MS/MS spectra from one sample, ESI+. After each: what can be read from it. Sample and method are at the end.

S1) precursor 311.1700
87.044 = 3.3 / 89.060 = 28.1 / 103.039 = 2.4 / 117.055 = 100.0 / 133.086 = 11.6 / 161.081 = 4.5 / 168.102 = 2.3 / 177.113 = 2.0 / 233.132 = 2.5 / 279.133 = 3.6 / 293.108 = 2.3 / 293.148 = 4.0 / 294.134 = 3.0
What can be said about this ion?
Tentatively COC(=O)COCCOCCOCCOCCOCCO or a related isomer (C13H26O8, [M+H]+). Confidence 0.51. Retention time: 3.7 min.
Peak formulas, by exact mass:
- 161.081 C7H13O4+
- 133.086 C6H13O3+
- 117.055 C5H9O3+
- 89.060 C4H9O2+
Candidates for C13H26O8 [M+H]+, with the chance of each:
- COC(=O)COCCOCCOCCOCCOCCO: 21%
- other: 79%

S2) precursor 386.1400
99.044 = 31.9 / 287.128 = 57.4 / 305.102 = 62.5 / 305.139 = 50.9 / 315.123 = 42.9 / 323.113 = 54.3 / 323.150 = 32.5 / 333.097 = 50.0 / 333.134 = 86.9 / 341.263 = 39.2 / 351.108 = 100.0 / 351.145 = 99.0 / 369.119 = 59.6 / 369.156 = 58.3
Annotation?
Reads as metal adduct ion. A better scan would help confirm this. Confidence 0.71. Retention time: 3.7 min.

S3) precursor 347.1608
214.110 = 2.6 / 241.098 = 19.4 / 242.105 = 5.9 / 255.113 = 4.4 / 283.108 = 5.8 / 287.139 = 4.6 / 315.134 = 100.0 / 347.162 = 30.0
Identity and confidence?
Tentatively COc1cc(-c2nc3c(n2O)C(=O)CC(C)(C)C3)cc(OC)c1OC or a related isomer (C18H22N2O5, [M+H]+). Confidence 0.52. Retention time: 3.8 min.
Peak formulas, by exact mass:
- 347.162 C18H23N2O5+ (precursor)
- 315.134 C17H19N2O4+
- 287.139 C16H19N2O3+
- 283.108 C16H15N2O3+
- 255.113 C15H15N2O2+
- 241.098 C14H13N2O2+

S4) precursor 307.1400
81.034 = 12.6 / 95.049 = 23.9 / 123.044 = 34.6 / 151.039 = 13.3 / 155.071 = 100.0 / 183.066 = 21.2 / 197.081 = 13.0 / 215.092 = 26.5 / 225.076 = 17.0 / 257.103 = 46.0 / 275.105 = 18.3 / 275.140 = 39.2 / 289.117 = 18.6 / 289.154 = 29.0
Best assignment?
By mass alone: 155.071 C8H11O3+, 123.044 C7H7O2+, 95.049 C6H7O+, 81.034 C5H5O+. No confident formula. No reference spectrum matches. Retention time: 3.8 min.

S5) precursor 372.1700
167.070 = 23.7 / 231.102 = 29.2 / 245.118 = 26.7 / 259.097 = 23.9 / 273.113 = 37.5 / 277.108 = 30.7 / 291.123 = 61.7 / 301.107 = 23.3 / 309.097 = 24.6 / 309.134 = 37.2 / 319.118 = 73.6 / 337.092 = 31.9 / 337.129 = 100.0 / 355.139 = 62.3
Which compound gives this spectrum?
Reads as metal adduct ion. Confidence 0.80. Retention time: 3.8 min.

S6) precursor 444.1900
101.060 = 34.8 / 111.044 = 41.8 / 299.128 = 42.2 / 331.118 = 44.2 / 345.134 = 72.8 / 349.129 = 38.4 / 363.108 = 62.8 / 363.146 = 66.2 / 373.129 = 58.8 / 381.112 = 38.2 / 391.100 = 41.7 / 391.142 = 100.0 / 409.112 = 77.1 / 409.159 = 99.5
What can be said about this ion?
The ion is C20H30NO10+. Confidence 1.00. Retention time: 3.8 min.
Peak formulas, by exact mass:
- 373.129 C20H21O7+
- 363.146 C19H23O7+
- 363.108 C18H19O8+
- 349.129 C18H21O7+
- 345.134 C19H21O6+
- 331.118 C18H19O6+
- 299.128 C18H19O4+
- 111.044 C6H7O2+
- 101.060 C5H9O2+

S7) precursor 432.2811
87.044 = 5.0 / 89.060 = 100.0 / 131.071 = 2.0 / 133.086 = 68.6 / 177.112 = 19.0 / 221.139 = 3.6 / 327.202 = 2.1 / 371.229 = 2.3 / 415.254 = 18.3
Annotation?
Likely Nonaethylene glycol, OCCOCCOCCOCCOCCOCCOCCOCCOCCO (C18H38O10, [M+NH4]+). Class: Organooxygen compounds. Confidence 0.88. Retention time: 3.8 min.
Peak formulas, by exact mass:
- 415.254 C18H39O10+
- 177.112 C8H17O4+
- 133.086 C6H13O3+
- 89.060 C4H9O2+
- 87.044 C4H7O2+
Candidates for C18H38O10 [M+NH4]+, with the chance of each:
- Nonaethylene glycol, OCCOCCOCCOCCOCCOCCOCCOCCOCCO: 88%
- other: 12%

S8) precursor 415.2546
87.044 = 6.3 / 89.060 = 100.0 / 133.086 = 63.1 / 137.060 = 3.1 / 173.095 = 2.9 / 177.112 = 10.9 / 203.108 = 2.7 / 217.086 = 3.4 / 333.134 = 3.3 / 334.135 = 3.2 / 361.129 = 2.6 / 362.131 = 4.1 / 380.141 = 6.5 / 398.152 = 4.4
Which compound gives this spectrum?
Likely Nonaethylene glycol, OCCOCCOCCOCCOCCOCCOCCOCCOCCO (C18H38O10, [M+H]+). Class: Organooxygen compounds. Confidence 0.87. Retention time: 3.9 min.
Peak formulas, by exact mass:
- 177.112 C8H17O4+
- 133.086 C6H13O3+
- 89.060 C4H9O2+
- 87.044 C4H7O2+
Candidates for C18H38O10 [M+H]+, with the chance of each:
- Nonaethylene glycol, OCCOCCOCCOCCOCCOCCOCCOCCOCCO: 87%
- other: 13%

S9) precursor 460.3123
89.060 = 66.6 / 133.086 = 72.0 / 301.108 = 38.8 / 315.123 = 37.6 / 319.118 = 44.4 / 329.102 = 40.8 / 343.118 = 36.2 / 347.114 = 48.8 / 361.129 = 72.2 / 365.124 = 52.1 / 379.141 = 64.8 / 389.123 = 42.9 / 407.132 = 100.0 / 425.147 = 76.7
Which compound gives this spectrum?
Ion C20H46NO10+, likely [M+NH4]+ of C20H42O10; structure open. Some main peaks are unassigned, so the spectrum may be mixed. Retention time: 3.9 min.

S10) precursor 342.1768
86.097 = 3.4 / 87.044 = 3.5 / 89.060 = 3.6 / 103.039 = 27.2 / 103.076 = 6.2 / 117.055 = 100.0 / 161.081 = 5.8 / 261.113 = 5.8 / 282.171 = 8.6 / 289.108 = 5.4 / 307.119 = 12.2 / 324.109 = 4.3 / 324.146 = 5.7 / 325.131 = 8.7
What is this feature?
Tentatively COC(=O)COCCOCCOCCOCCOCC(=O)O or a related isomer (C13H24O9, [M+NH4]+). Class: Carboxylic acids and derivatives. Confidence 0.51. Retention time: 3.9 min.
Peak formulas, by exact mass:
- 161.081 C7H13O4+
- 117.055 C5H9O3+
- 103.076 C5H11O2+
- 103.039 C4H7O3+
Candidates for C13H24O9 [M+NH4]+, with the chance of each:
- COC(=O)COCCOCCOCCOCCOCC(=O)O: 24%
- other: 76%

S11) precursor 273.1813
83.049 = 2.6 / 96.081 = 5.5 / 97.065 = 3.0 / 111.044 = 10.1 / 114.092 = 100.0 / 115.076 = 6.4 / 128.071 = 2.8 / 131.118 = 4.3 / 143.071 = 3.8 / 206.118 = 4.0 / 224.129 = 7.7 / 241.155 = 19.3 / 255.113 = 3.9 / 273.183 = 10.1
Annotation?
Ion C13H25N2O4+, likely [M+H]+ of C13H24N2O4; structure open. Class: Fatty Acyls. Confidence 0.99. Retention time: 3.9 min.
Peak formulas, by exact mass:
- 273.183 C13H25N2O4+ (precursor)
- 241.155 C12H21N2O3+
- 224.129 C12H18NO3+
- 206.118 C12H16NO2+
- 131.118 C6H15N2O+
- 115.076 C6H11O2+
- 114.092 C6H12NO+
- 111.044 C6H7O2+
- 96.081 C6H10N+
Candidates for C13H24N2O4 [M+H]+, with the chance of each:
- NC(=O)CCCCCNC(=O)CCCCCC(=O)O (in silico): 7%
- COC(=O)CCCCC(=O)NCCCCCC(N)=O (in silico): 5%
- other: 88%

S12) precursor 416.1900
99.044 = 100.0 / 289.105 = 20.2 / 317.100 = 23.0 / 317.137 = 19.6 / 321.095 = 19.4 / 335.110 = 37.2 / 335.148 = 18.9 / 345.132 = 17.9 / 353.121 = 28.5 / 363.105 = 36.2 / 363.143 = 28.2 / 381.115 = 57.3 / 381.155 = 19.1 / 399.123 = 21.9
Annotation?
Ion formula probably C19H30NO9+. A better scan would help confirm this. Retention time: 3.9 min.

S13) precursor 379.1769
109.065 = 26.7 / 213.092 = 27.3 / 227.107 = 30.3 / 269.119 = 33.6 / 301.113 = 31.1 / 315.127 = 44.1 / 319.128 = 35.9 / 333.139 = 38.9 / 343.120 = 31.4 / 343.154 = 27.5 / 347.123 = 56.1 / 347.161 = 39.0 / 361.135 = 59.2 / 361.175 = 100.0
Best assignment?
Ion C20H27O7+, likely [M+H]+ of C20H26O7; structure open. A better scan would help confirm this. Confidence 0.84. Retention time: 3.9 min.
Peak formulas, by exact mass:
- 343.154 C20H23O5+
- 227.107 C15H15O2+
- 213.092 C14H13O2+
- 109.065 C7H9O+

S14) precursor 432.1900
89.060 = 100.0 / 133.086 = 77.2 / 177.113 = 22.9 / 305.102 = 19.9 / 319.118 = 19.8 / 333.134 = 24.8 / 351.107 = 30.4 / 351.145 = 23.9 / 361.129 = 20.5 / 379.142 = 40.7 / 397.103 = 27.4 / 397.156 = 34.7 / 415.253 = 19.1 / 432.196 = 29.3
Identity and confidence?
Ion formula probably C20H31KN3O5+. Another ion of the same compound would help confirm this. Confidence 0.54. Retention time: 3.9 min.
Peak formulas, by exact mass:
- 379.142 C20H24KN2O3+
- 361.129 C17H24KNO5+•
- 351.145 C16H26KNO5+•
- 333.134 C16H24KNO4+•
- 319.118 C15H22KNO4+•
- 305.102 C14H20KNO4+•

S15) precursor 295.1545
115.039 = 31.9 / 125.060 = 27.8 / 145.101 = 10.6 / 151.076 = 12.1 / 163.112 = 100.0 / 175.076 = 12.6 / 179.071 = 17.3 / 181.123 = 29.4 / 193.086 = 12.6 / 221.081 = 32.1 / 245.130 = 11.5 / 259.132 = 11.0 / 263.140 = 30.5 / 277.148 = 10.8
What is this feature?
Losses from the precursor: 2 H2O to 259.132, C5H8O4 to 163.112. Tentative formulas, best first: C16H23O5+ (79% of fragment height). The first would be C16H22O5 as [M+H]+. Under C16H23O5+: assigned ions: 259.132 C16H19O3+, 221.081 C12H13O4+, 193.086 C11H13O3+, 181.123 C11H17O2+, 179.071 C10H11O3+, 175.076 C11H11O2+, 163.112 C11H15O+, 151.076 C9H11O2+, 145.101 C11H13+, 125.060 C7H9O2+, 115.039 C5H7O3+. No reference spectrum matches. Retention time: 3.9 min.

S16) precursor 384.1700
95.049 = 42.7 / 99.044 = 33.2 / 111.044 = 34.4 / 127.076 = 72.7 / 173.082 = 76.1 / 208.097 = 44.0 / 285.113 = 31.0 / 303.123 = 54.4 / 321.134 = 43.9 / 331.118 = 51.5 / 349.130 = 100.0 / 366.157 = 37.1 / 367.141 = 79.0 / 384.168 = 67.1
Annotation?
By mass alone: 127.076 C7H11O2+, 111.044 C6H7O2+, 99.044 C5H7O2+, 95.049 C6H7O+. No confident formula. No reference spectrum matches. Retention time: 4.0 min.

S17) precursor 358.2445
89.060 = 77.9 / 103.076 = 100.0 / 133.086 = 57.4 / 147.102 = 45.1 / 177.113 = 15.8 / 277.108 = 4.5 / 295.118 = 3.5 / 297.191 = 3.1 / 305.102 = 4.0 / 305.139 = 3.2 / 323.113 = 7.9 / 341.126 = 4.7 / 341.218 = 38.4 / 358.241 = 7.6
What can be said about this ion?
Tentatively COCCOCCOCCOCCOCCOCCOCCO or a related isomer (C15H32O8, [M+NH4]+). Class: Organooxygen compounds. Confidence 0.51. Retention time: 4.0 min.
Peak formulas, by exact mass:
- 358.241 C15H36NO8+ (precursor)
- 341.218 C15H33O8+
- 177.113 C8H17O4+
- 147.102 C7H15O3+
- 133.086 C6H13O3+
- 103.076 C5H11O2+
- 89.060 C4H9O2+
Candidates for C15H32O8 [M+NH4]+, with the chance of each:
- COCCOCCOCCOCCOCCOCCOCCO: 40%
- other: 60%

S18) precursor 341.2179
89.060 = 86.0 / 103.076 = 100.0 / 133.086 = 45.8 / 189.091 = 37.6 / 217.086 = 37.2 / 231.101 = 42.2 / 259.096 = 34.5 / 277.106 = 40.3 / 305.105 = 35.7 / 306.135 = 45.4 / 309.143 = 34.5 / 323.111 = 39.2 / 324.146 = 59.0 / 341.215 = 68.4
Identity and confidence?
By mass alone: 133.086 C6H13O3+, 103.076 C5H11O2+, 89.060 C4H9O2+. No confident formula. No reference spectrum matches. Retention time: 4.0 min.

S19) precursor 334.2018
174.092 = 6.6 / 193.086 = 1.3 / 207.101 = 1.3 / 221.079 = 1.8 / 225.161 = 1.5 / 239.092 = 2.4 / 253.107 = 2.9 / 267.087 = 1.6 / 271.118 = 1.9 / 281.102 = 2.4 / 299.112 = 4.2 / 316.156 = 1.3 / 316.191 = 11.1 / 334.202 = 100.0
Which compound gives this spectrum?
Ion C19H28NO4+, likely [M+H]+ of C19H27NO4; structure open. Retention time: 4.0 min.

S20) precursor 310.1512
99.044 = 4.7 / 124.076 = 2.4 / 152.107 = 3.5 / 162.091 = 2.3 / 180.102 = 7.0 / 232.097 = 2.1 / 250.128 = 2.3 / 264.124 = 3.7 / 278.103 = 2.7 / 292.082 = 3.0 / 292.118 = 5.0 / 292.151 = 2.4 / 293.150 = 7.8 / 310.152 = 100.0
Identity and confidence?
Ion formula probably C12H24NO8+. A better scan would help confirm this. Retention time: 4.0 min.

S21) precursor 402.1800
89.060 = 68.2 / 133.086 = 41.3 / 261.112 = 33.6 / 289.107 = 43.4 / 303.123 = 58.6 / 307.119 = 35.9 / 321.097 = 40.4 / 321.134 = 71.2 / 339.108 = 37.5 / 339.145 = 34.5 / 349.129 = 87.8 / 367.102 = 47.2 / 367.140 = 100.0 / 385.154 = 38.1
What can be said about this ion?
Reads as calcium adduct ion (CaC17H32NO7+). Confidence 0.85. Retention time: 4.0 min.

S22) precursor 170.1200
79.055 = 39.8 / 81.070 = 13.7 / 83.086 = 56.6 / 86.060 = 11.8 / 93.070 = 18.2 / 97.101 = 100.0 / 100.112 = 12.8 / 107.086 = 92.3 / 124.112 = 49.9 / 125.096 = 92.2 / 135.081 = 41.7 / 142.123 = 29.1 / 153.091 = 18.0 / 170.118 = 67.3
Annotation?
Ion C9H16NO2+, likely [M+H]+ of C9H15NO2; structure open. Confidence 0.81. Retention time: 4.0 min.
Peak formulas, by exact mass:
- 170.118 C9H16NO2+ (precursor)
- 153.091 C9H13O2+
- 142.123 C8H16NO+
- 135.081 C9H11O+
- 125.096 C8H13O+
- 124.112 C8H14N+
- 107.086 C8H11+
- 100.112 C6H14N+
- 97.101 C7H13+
- 93.070 C7H9+
- 86.060 C4H8NO+
- 83.086 C6H11+
- 81.070 C6H9+
- 79.055 C6H7+

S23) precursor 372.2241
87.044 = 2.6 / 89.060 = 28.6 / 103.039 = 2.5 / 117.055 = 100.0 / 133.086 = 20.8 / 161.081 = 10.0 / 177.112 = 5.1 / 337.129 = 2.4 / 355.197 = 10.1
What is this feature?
Likely COC(=O)COCCOCCOCCOCCOCCOCCO (C15H30O9, [M+NH4]+). Class: Carboxylic acids and derivatives. Confidence 0.73. Retention time: 4.0 min.
Peak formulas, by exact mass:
- 355.197 C15H31O9+
- 177.112 C8H17O4+
- 161.081 C7H13O4+
- 133.086 C6H13O3+
- 117.055 C5H9O3+
- 89.060 C4H9O2+
Candidates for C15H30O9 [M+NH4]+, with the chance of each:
- COC(=O)COCCOCCOCCOCCOCCOCCO: 73%
- O=C(O)CCOCCOCCOCCOCCOCCOCCO: 5%
- other: 22%

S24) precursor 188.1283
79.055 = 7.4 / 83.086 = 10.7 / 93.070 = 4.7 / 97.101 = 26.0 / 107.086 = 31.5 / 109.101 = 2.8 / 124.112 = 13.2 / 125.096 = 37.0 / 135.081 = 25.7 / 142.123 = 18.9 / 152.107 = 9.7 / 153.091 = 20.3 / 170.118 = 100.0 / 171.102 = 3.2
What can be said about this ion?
[M+H]+ of C9H17NO3; best candidate, uncertain: 9-amino-9-oxononanoic acid, NC(=O)CCCCCCCC(=O)O. Class: Fatty Acyls. Confidence 0.53. Retention time: 4.0 min.
Peak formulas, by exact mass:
- 170.118 C9H16NO2+
- 153.091 C9H13O2+
- 152.107 C9H14NO+
- 142.123 C8H16NO+
- 135.081 C9H11O+
- 125.096 C8H13O+
- 124.112 C8H14N+
- 107.086 C8H11+
- 97.101 C7H13+
- 93.070 C7H9+
- 83.086 C6H11+
- 79.055 C6H7+
Candidates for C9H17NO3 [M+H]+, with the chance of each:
- 9-amino-9-oxononanoic acid, NC(=O)CCCCCCCC(=O)O: 53%
- 8-amino-7-oxononanoic acid, CC(N)C(=O)CCCCCC(=O)O: 7%
- 8-amino-2-methyl-8-oxooctanoic acid, CC(CCCCCC(N)=O)C(=O)O: 5%
- other: 35%

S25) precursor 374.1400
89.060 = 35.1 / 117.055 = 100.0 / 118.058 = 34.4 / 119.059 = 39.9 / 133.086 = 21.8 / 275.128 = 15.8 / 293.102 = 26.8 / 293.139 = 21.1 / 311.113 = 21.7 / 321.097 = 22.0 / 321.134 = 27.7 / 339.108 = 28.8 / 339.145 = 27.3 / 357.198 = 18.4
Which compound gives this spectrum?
By mass alone: 133.086 C6H13O3+, 117.055 C5H9O3+, 89.060 C4H9O2+. No confident formula. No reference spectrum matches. Retention time: 4.1 min.

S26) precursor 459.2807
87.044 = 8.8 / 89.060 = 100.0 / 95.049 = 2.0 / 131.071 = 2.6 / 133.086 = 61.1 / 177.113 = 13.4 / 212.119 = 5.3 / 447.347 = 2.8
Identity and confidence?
Likely decaethylene glycol, OCCOCCOCCOCCOCCOCCOCCOCCOCCOCCO (C20H42O11, [M+H]+). Class: Organooxygen compounds. Confidence 0.72. Retention time: 4.1 min.
Peak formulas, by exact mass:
- 177.113 C8H17O4+
- 133.086 C6H13O3+
- 89.060 C4H9O2+
- 87.044 C4H7O2+
Candidates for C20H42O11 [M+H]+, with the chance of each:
- decaethylene glycol, OCCOCCOCCOCCOCCOCCOCCOCCOCCOCCO: 72%
- other: 28%

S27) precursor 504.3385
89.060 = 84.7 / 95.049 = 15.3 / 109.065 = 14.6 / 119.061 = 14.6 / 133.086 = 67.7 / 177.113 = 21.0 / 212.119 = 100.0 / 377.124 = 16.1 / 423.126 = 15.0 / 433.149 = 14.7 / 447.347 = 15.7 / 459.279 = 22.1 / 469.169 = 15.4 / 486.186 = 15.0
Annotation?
Ion formula probably C22H50NO11+. Retention time: 4.1 min.

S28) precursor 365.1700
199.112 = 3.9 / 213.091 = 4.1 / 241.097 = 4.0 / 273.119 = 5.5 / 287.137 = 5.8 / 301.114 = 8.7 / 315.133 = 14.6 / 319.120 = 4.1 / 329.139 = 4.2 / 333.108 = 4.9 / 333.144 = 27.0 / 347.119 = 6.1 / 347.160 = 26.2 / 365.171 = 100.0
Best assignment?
Ion C18H25N2O6+, likely [M+H]+ of C18H24N2O6; structure open. Confidence 0.83. Retention time: 4.1 min.
Peak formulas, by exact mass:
- 365.171 C18H25N2O6+ (precursor)
- 347.160 C18H23N2O5+
- 333.144 C17H21N2O5+
- 315.133 C17H19N2O4+
- 287.137 C13H21NO6+•
- 213.091 C14H13O2+
- 199.112 C14H15O+

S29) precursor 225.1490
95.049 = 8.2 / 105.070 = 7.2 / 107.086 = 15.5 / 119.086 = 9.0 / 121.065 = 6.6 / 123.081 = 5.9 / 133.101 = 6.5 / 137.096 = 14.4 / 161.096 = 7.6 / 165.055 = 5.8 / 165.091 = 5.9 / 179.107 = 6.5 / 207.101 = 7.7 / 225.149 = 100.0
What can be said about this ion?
Ion C13H21O3+, likely [M+H]+ of C13H20O3; structure open. Confidence 0.85. Retention time: 4.1 min.
Peak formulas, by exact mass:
- 225.149 C13H21O3+ (precursor)
- 179.107 C11H15O2+
- 165.091 C10H13O2+
- 161.096 C11H13O+
- 137.096 C9H13O+
- 133.101 C10H13+
- 123.081 C8H11O+
- 121.065 C8H9O+
- 119.086 C9H11+
- 107.086 C8H11+
- 105.070 C8H9+
- 95.049 C6H7O+

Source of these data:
Source given for the study: environmental samples
MS platform: Q Exactive
Study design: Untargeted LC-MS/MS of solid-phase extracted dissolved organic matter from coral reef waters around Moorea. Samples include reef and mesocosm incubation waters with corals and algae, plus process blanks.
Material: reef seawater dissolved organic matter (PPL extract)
Extract: solid-phase extraction (PPL)
Setting: coral reef, Moorea
Study: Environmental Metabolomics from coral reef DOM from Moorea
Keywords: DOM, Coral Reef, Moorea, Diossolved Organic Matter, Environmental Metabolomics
